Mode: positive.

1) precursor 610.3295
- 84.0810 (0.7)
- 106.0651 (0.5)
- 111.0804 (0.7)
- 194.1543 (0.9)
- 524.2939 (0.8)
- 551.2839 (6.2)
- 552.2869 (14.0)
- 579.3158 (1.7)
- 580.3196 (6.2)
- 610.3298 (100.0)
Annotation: Precursor loses CH2O to 580.3196. Small ions: 84.0810 C5H10N+. No confident formula. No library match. Retention time: 10.1 min.

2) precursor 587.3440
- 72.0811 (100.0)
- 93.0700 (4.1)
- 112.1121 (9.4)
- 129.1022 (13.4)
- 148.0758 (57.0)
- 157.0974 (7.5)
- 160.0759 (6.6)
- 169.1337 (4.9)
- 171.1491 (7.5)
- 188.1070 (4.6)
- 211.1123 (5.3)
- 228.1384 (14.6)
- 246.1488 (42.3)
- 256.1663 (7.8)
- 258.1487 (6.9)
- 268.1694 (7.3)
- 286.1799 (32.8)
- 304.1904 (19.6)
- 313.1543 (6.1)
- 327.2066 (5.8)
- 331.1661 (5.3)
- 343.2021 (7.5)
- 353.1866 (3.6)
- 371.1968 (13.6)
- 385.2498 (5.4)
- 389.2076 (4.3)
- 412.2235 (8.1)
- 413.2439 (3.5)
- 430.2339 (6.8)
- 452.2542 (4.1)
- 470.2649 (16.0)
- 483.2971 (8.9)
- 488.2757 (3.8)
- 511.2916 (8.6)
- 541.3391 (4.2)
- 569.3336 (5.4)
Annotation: Likely formula C31H46N4O7 ([M+H]+, ion C31H47N4O7+). Retention time: 10.1 min.
Fragment ions: 569.3336 = C31H45N4O6+ (H2O lost); 541.3391 = C30H45N4O5+ (CH2O2 lost); 511.2916 = C28H39N4O5+ (C3H8O2 lost); 483.2971 = C27H39N4O4+; 470.2649 = C26H36N3O5+; 452.2542 = C26H34N3O4+; 430.2339 = C23H32N3O5+; 412.2235 = C23H30N3O4+; 389.2076 = C21H29N2O5+; 385.2498 = C23H33N2O3+; 371.1968 = C21H27N2O4+; 343.2021 = C20H27N2O3+; 331.1661 = C18H23N2O4+; 327.2066 = C20H27N2O2+; 313.1543 = C18H21N2O3+; 304.1904 = C18H26NO3+; 286.1799 = C18H24NO2+; 268.1694 = C18H22NO+; 258.1487 = C16H20NO2+; 256.1663 = C12H22N3O3+; 246.1488 = C15H20NO2+; 228.1384 = C15H18NO+; 211.1123 = C15H15O+; 188.1070 = C12H14NO+; 171.1491 = C9H19N2O+; 169.1337 = C9H17N2O+; 160.0759 = C10H10NO+; 157.0974 = C7H13N2O2+; 148.0758 = C9H10NO+; 129.1022 = C6H13N2O+; 112.1121 = C7H14N+; 93.0700 = C7H9+; 72.0811 = C4H10N+

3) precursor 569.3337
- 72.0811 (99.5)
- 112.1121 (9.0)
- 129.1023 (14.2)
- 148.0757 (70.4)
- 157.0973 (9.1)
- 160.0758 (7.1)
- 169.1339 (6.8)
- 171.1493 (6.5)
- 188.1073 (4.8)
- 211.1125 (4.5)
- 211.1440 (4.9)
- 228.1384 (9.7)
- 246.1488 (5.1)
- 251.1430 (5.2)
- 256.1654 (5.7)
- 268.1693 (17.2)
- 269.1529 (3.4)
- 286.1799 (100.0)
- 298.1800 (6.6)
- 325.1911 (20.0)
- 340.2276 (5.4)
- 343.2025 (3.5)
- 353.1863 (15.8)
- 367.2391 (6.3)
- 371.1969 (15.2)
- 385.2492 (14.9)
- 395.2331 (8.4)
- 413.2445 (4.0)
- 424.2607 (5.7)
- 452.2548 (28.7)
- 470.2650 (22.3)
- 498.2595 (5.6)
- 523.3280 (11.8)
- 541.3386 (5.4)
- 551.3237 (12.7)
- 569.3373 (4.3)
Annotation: Likely formula C31H44N4O6 ([M+H]+, ion C31H45N4O6+). Retention time: 10.1 min.
Fragment ions: 569.3373 = precursor; 551.3237 = C31H43N4O5+ (H2O lost); 541.3386 = C30H45N4O5+ (CO lost); 523.3280 = C30H43N4O4+ (CH2O2 lost); 498.2595 = C27H36N3O6+ (C4H9N lost); 470.2650 = C26H36N3O5+ (C5H9NO lost); 452.2548 = C26H34N3O4+; 395.2331 = C24H31N2O3+; 385.2492 = C23H33N2O3+; 371.1969 = C21H27N2O4+; 367.2391 = C23H31N2O2+; 353.1863 = C21H25N2O3+; 340.2276 = C22H30NO2+; 325.1911 = C20H25N2O2+; 298.1800 = C19H24NO2+; 286.1799 = C18H24NO2+; 268.1693 = C18H22NO+; 256.1654 = C12H22N3O3+; 251.1430 = C18H19O+; 246.1488 = C15H20NO2+; 228.1384 = C15H18NO+; 211.1440 = C11H19N2O2+; 211.1125 = C15H15O+; 188.1073 = C12H14NO+; 171.1493 = C9H19N2O+; 169.1339 = C9H17N2O+; 160.0758 = C10H10NO+; 157.0973 = C7H13N2O2+; 148.0757 = C9H10NO+; 129.1023 = C6H13N2O+; 112.1121 = C7H14N+; 72.0811 = C4H10N+

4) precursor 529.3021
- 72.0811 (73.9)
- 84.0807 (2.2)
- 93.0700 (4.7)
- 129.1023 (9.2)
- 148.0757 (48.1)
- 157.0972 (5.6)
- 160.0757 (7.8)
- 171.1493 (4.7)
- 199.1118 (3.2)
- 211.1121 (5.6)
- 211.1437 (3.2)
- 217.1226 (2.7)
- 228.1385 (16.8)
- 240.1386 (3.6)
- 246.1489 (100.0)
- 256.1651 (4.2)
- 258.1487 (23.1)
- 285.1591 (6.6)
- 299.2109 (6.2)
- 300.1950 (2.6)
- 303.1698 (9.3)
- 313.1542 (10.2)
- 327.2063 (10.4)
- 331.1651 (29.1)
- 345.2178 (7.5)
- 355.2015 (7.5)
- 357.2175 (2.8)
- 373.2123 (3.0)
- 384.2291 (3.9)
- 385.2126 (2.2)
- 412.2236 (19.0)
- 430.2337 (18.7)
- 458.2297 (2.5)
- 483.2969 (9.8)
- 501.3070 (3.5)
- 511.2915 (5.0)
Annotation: Likely formula C28H40N4O6 ([M+H]+, ion C28H41N4O6+). Likely class: Carboxylic acids and derivatives. Retention time: 10.1 min.
Fragment ions: 511.2915 = C28H39N4O5+ (H2O lost); 483.2969 = C27H39N4O4+ (CH2O2 lost); 430.2337 = C23H32N3O5+ (C5H9NO lost); 412.2236 = C23H30N3O4+; 355.2015 = C21H27N2O3+; 345.2178 = C20H29N2O3+; 331.1651 = C18H23N2O4+; 327.2063 = C20H27N2O2+; 313.1542 = C18H21N2O3+; 303.1698 = C17H23N2O3+; 299.2109 = C19H27N2O+; 285.1591 = C17H21N2O2+; 258.1487 = C16H20NO2+; 256.1651 = C12H22N3O3+; 246.1489 = C15H20NO2+; 228.1385 = C15H18NO+; 211.1121 = C15H15O+; 171.1493 = C9H19N2O+; 160.0757 = C10H10NO+; 157.0972 = C7H13N2O2+; 148.0757 = C9H10NO+; 129.1023 = C6H13N2O+; 93.0700 = C7H9+; 72.0811 = C4H10N+

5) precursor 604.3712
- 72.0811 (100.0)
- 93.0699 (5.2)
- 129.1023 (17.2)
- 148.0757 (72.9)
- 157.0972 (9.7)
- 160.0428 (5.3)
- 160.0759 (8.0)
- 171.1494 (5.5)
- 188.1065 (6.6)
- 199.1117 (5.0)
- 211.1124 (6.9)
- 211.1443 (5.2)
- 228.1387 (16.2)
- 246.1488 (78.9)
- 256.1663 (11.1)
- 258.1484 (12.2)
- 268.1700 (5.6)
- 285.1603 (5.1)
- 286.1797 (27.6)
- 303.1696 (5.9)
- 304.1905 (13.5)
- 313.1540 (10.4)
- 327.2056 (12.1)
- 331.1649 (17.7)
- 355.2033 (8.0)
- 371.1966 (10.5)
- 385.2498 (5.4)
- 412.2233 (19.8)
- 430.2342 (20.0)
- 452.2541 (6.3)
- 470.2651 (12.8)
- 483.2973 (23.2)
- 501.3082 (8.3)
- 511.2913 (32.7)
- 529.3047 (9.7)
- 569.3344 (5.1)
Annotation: Ion formula probably C31H50N5O7+. This ion alone may not settle the call. Retention time: 10.1 min.
Fragment ions: 569.3344 = C31H45N4O6+ (H2O + NH3 lost); 511.2913 = C28H39N4O5+ (C3H11NO2 lost); 501.3082 = C27H41N4O5+; 483.2973 = C27H39N4O4+; 470.2651 = C26H36N3O5+; 430.2342 = C23H32N3O5+; 412.2233 = C23H30N3O4+; 385.2498 = C23H33N2O3+; 371.1966 = C21H27N2O4+; 331.1649 = C18H23N2O4+; 313.1540 = C18H21N2O3+; 304.1905 = C18H26NO3+; 303.1696 = C17H23N2O3+; 286.1797 = C18H24NO2+; 285.1603 = C17H21N2O2+; 268.1700 = C18H22NO+; 258.1484 = C16H20NO2+; 256.1663 = C12H22N3O3+; 246.1488 = C15H20NO2+; 228.1387 = C15H18NO+; 211.1443 = C11H19N2O2+; 211.1124 = C15H15O+; 199.1117 = C14H15O+; 188.1065 = C12H14NO+; 171.1494 = C9H19N2O+; 160.0759 = C10H10NO+; 157.0972 = C7H13N2O2+; 148.0757 = C9H10NO+; 129.1023 = C6H13N2O+; 93.0699 = C7H9+; 72.0811 = C4H10N+

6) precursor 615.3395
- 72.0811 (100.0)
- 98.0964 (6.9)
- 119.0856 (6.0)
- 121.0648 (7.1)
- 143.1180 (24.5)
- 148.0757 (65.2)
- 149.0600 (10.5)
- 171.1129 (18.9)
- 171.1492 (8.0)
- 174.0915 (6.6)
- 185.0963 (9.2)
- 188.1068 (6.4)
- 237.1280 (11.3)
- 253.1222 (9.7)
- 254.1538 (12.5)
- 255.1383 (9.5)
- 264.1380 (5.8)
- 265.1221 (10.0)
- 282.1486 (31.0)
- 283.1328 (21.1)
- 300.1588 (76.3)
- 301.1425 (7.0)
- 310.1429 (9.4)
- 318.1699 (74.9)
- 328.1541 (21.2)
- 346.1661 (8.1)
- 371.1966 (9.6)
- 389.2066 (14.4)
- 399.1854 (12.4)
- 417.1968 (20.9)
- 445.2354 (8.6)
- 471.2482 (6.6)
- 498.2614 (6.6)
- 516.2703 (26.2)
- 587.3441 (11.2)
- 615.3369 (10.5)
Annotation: Precursor loses CO to 587.3441. Small ions: 171.1492 C9H19N2O+, 171.1129 C8H15N2O2+, 143.1180 C7H15N2O+, 121.0648 C8H9O+, 119.0856 C9H11+, 98.0964 C6H12N+, 72.0811 C4H10N+. Formula candidates: C32H47N4O8+ (96% of fragment height). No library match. Retention time: 10.1 min.

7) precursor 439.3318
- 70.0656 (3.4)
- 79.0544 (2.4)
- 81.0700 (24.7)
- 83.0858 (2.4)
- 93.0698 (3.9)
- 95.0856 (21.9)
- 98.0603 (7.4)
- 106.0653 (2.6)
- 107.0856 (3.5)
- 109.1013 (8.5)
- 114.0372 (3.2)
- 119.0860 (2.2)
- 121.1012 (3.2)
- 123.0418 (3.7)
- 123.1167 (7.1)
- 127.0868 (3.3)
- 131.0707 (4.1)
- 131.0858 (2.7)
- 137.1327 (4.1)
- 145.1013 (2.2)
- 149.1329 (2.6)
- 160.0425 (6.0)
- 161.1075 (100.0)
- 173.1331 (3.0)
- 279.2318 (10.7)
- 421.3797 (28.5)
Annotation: Ion formula probably C28H43N2O2+. Retention time: 10.2 min.
Fragment ions: 279.2318 = C18H31O2+; 161.1075 = C10H13N2+; 137.1327 = C10H17+; 123.1167 = C9H15+; 109.1013 = C8H13+; 98.0603 = C5H8NO+; 95.0856 = C7H11+; 81.0700 = C6H9+

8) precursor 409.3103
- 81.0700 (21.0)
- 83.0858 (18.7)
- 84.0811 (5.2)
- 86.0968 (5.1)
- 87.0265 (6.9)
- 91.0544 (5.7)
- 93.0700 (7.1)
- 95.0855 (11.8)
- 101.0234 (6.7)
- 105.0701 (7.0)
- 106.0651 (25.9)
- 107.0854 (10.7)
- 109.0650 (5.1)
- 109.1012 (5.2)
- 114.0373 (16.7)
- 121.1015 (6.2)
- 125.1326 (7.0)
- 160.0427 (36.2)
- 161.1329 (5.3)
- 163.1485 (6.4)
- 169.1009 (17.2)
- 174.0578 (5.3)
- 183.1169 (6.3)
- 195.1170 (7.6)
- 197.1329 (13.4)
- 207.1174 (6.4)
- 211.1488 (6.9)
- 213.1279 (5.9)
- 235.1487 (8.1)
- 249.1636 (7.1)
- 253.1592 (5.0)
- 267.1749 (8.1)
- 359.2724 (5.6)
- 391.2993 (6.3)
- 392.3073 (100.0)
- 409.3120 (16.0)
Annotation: Likely formula C28H40O2 ([M+H]+, ion C28H41O2+). Retention time: 10.2 min.
Possible structures for C28H40O2 [M+H]+ (probability): Tricholimbrin C, Cc1c2c(cc3c1CCC1(C)C3C(=O)CC1C(C)C=CC(C)C(C)C)CCC(O)C2: 18%; gymnasterone C, CC(C)C(C)C=CC(C)C1CC(=O)C2=C3C=CC4=CC(O)CCC4(C)C3CCC21C: 13%; not listed: 69%
Fragment ions: 409.3120 = precursor; 392.3073 = C28H40O+•; 391.2993 = C28H39O+ (H2O lost); 359.2724 = C27H35+ (CH6O2 lost); 267.1749 = C19H23O+; 253.1592 = C18H21O+; 249.1636 = C19H21+; 235.1487 = C18H19+; 213.1279 = C15H17O+; 211.1488 = C16H19+; 207.1174 = C16H15+; 197.1329 = C15H17+; 195.1170 = C15H15+; 183.1169 = C14H15+; 169.1009 = C13H13+; 163.1485 = C12H19+; 161.1329 = C12H17+; 125.1326 = C9H17+; 121.1015 = C9H13+; 109.1012 = C8H13+; 109.0650 = C7H9O+; 107.0854 = C8H11+; 105.0701 = C8H9+; 95.0855 = C7H11+; 93.0700 = C7H9+; 91.0544 = C7H7+; 83.0858 = C6H11+; 81.0700 = C6H9+

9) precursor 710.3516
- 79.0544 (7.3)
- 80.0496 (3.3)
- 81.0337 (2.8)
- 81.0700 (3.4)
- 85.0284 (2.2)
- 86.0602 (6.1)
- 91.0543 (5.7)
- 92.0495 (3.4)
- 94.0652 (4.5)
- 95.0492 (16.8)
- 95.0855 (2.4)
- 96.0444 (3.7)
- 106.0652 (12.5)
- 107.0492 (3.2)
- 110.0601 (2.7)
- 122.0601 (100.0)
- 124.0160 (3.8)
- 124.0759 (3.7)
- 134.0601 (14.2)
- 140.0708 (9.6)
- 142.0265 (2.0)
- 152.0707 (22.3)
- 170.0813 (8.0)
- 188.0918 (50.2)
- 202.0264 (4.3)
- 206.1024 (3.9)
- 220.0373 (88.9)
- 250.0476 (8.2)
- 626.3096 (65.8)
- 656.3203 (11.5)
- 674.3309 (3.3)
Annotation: Precursor loses 3 H2O to 656.3203. Small ions: 170.0813 C8H12NO3+, 152.0707 C8H10NO2+, 140.0708 C7H10NO2+, 122.0601 C7H8NO+, 106.0652 C7H8N+, 95.0492 C6H7O+, 91.0543 C7H7+, 86.0602 C4H8NO+, 79.0544 C6H7+. Formula candidates: C32H57NO14P+ (100% of fragment height). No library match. Retention time: 10.2 min.

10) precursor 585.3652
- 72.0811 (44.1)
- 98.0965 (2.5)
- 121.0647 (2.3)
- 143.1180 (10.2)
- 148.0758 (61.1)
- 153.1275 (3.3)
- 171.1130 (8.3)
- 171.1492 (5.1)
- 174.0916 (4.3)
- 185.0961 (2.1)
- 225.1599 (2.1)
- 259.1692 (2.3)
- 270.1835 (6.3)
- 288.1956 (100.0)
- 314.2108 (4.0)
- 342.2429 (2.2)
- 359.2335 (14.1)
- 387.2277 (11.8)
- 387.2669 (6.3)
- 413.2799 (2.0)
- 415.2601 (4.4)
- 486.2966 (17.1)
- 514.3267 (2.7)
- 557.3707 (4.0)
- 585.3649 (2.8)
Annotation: Ion formula probably C32H49N4O6+. Retention time: 10.2 min.
Fragment ions: 585.3649 = precursor; 486.2966 = C27H40N3O5+ (C5H9NO lost); 415.2601 = C24H35N2O4+; 387.2277 = C22H31N2O4+; 359.2335 = C21H31N2O3+; 314.2108 = C20H28NO2+; 288.1956 = C18H26NO2+; 174.0916 = C11H12NO+; 171.1492 = C9H19N2O+; 171.1130 = C8H15N2O2+; 148.0758 = C9H10NO+; 143.1180 = C7H15N2O+; 72.0811 = C4H10N+

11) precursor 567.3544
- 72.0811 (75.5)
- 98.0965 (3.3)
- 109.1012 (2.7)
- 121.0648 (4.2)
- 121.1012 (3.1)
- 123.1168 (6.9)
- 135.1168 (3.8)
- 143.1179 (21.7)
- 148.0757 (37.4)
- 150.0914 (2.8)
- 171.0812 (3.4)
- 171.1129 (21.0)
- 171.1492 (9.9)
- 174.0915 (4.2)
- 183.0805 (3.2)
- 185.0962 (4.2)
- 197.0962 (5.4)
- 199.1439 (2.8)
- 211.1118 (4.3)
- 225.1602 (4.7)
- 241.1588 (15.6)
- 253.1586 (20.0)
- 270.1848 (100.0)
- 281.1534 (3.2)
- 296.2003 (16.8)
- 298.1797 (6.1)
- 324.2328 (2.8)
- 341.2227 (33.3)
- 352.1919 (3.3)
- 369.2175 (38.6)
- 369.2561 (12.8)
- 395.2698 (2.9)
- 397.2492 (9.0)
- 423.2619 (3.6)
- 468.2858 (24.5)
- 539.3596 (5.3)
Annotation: Small ions: 171.1492 C9H19N2O+, 171.1129 C8H15N2O2+, 143.1179 C7H15N2O+, 123.1168 C9H15+, 72.0811 C4H10N+. Formula candidates: C32H47N4O5+ (96% of fragment height). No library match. Retention time: 10.3 min.

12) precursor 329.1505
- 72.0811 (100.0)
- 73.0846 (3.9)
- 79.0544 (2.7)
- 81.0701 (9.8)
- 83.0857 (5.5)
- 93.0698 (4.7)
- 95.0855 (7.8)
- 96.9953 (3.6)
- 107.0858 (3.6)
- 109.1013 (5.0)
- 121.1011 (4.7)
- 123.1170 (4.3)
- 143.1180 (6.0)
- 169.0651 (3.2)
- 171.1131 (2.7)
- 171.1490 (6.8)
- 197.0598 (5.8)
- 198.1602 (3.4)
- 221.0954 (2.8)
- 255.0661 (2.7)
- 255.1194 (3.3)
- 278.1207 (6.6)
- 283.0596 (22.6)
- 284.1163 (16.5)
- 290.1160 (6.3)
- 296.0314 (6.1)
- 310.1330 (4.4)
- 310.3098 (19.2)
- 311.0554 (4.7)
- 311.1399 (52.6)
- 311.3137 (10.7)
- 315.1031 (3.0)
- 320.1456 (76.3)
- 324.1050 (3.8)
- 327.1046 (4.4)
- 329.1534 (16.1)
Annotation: Precursor loses H2O to 311.1399. Small ions: 171.1490 C9H19N2O+, 143.1180 C7H15N2O+, 109.1013 C8H13+, 95.0855 C7H11+, 83.0857 C6H11+, 81.0701 C6H9+, 72.0811 C4H10N+. No confident formula. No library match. Retention time: 10.3 min.

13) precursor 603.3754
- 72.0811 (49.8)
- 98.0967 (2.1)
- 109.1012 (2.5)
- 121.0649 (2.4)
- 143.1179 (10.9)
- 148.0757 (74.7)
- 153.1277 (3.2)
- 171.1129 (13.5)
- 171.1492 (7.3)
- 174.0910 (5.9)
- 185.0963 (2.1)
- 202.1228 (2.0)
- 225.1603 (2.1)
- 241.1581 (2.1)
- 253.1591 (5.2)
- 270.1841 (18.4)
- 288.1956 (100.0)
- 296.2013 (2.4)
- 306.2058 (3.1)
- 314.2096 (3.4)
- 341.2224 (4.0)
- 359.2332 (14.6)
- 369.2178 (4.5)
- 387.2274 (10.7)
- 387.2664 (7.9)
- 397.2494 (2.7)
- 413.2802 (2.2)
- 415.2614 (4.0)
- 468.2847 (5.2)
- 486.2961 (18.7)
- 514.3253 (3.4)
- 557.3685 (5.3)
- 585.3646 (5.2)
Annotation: Formula candidates: C32H51N4O7+ (91% of fragment height). If right, neutral C32H50N4O7, [M+H]+. Assuming C32H51N4O7+: assigned ions: 585.3646 C32H49N4O6+, 557.3685 C31H49N4O5+, 486.2961 C27H40N3O5+, 468.2847 C27H38N3O4+, 387.2274 C22H31N2O4+, 369.2178 C22H29N2O3+, 359.2332 C21H31N2O3+, 341.2224 C21H29N2O2+, 288.1956 C18H26NO2+, 253.1591 C18H21O+, 174.0910 C11H12NO+, 171.1492 C9H19N2O+, 171.1129 C8H15N2O2+, 148.0757 C9H10NO+, 143.1179 C7H15N2O+, 72.0811 C4H10N+. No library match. Retention time: 10.3 min.

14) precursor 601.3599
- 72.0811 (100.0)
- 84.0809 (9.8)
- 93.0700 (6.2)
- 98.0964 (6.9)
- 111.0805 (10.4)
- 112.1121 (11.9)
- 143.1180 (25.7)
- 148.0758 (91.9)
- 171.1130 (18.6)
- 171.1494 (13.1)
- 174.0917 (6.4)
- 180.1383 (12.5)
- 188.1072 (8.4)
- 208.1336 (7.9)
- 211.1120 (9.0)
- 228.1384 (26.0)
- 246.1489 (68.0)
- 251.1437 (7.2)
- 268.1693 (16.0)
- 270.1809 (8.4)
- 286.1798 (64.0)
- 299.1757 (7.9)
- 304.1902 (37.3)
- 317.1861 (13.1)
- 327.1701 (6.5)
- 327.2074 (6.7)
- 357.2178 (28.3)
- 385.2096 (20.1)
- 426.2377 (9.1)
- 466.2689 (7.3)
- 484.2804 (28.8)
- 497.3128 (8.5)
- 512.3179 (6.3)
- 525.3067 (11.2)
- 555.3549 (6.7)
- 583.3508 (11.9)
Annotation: Precursor loses H2O to 583.3508. Small ions: 171.1494 C9H19N2O+, 171.1130 C8H15N2O2+, 143.1180 C7H15N2O+, 112.1121 C7H14N+, 111.0805 C7H11O+, 98.0964 C6H12N+, 93.0700 C7H9+, 84.0809 C5H10N+, 72.0811 C4H10N+. Formula candidates: C32H49N4O7+ (100% of fragment height). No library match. Retention time: 10.3 min.

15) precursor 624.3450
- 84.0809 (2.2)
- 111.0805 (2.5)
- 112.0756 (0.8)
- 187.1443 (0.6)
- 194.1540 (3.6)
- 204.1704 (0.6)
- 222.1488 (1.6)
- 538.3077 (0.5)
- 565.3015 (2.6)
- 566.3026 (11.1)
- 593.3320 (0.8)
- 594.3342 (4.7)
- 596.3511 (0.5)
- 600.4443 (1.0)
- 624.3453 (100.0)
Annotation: Precursor loses CH2O to 594.3342. Small ions: 112.0756 C6H10NO+, 111.0805 C7H11O+, 84.0809 C5H10N+. Possible markers: 84.0809 (lysine or pipecolate immonium). No confident formula. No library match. Retention time: 10.3 min.

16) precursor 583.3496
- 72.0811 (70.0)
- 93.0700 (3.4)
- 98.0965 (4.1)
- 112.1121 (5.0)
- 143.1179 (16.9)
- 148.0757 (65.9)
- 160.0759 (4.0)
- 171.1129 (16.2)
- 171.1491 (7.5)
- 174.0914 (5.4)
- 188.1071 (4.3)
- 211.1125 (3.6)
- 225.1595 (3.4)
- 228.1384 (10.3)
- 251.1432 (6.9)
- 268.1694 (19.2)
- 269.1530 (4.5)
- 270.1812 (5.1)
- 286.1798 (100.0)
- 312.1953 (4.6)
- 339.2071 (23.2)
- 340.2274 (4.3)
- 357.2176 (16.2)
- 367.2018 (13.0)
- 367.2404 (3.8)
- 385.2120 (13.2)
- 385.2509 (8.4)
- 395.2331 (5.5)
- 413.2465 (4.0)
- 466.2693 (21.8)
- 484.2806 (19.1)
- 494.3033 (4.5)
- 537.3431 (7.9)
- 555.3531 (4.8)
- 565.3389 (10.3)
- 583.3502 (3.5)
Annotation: Precursor loses H2O to 565.3389. Small ions: 171.1491 C9H19N2O+, 171.1129 C8H15N2O2+, 143.1179 C7H15N2O+, 72.0811 C4H10N+. Formula candidates: C32H47N4O6+ (100% of fragment height). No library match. Retention time: 10.3 min.

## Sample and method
Source: Penicillium
MS platform: Q Exactive
This injection: time: 1 month; method: Scherzo column, positive ESI, Q Exactive; material: fungal Mycelia; extract: methanol-water (1:1)
Title: Tomato Endophyte Positive Mode
Keywords: Tomato, Endophyte
